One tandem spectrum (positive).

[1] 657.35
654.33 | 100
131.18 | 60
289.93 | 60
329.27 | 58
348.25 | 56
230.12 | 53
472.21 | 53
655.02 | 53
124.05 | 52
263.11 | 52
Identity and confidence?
Ion formula probably C28H49N8O10+. The call may need more than this one scan. RT 2.9 min.

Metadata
Mass spectrometer: maXis
Study design: Coral and turf algae samples analysed by mass spectrometry and deposited in GNPS.
This injection: method: injection volume 10 uL
Project: Coral Turf Algae Samples
Repository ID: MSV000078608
